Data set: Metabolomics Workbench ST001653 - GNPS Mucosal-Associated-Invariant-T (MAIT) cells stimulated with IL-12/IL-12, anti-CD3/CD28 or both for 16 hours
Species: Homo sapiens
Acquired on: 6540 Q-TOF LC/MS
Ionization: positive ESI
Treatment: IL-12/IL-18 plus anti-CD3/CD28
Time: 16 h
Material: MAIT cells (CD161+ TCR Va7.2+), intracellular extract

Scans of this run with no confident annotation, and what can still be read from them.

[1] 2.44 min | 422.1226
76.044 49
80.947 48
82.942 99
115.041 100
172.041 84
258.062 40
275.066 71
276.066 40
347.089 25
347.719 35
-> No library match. No formula scored well. Mass differences fit C6H10O4 to 276.066.

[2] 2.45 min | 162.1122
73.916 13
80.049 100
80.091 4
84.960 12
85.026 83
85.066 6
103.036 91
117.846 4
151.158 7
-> The ion is C7H16NO3+. Much of the strong signal is not assigned to this ion.

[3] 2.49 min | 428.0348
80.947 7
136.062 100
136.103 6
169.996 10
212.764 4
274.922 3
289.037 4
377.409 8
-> Tentatively Adenosine 3',5'-diphosphate, Nc1ncnc2c1ncn2C1OC(COP(=O)(O)O)C(OP(=O)(O)O)C1O or a related isomer (C10H15N5O10P2, [M+H]+). Class: Purine nucleotides.
Candidates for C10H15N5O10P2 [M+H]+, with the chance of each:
- Adenosine 3',5'-diphosphate, Nc1ncnc2c1ncn2C1OC(COP(=O)(O)O)C(OP(=O)(O)O)C1O (0.34)
- Adenosine 5'-diphosphate, Nc1ncnc2c1ncn2C1OC(COP(=O)(O)OP(=O)(O)O)C(O)C1O (0.04)
- adenosine-2'-5'-diphosphate, Nc1ncnc2c1ncn2C1OC(COP(=O)(O)O)C(O)C1OP(=O)(O)O (0.03)
- none of these (0.59)
Peak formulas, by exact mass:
- 136.062 C5H6N5+

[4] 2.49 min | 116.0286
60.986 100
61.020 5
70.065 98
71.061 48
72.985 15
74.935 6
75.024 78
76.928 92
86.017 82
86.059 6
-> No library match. No formula scored well. Mass differences fit CH2O to 86.017.

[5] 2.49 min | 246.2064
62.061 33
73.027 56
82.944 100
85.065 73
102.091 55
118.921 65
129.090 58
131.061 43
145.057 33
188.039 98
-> Tentative composition C13H28NO3+. A better scan would help confirm this. Much of the strong signal is not assigned to this ion.

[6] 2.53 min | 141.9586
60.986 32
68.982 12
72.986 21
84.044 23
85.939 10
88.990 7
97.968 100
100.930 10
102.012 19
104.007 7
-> Reads as inorganic or metal-containing ion.

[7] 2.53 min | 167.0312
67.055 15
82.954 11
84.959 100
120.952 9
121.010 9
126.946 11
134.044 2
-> Reads as inorganic or metal-containing ion.

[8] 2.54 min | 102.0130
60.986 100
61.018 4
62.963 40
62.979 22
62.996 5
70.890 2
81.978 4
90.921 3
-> Reads as inorganic or metal-containing ion. A better scan would help confirm this.

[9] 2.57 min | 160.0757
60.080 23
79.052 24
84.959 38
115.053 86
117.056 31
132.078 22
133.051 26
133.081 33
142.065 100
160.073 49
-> Likely formula C10H9NO ([M+H]+, ion C10H10NO+).

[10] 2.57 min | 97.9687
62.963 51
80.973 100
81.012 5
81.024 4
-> Reads as inorganic or metal-containing ion.

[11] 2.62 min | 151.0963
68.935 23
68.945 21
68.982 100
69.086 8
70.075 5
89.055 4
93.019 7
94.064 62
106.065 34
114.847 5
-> Likely formula C6H14O4 ([M+H]+, ion C6H15O4+). Much of the strong signal is not assigned to this ion.

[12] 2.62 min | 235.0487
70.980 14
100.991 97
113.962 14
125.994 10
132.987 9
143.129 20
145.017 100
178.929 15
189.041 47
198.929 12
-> Likely calcium adduct ion: CaC7H15O6+.

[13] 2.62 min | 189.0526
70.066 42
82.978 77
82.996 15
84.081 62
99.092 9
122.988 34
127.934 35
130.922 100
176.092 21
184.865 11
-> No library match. No formula scored well. Small ions: 84.081 C5H10N+, 70.066 C4H8N+. Possible markers: 84.081 (lysine or pipecolate immonium), 70.066 (proline immonium).

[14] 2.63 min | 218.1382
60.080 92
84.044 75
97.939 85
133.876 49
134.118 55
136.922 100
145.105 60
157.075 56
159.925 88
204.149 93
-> Tentative composition C10H20NO4+. Much of the strong signal is not assigned to this ion.

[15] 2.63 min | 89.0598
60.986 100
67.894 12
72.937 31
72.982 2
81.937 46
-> Likely formula C4H8O2 ([M+H]+, ion C4H9O2+). Much of the strong signal is not assigned to this ion.
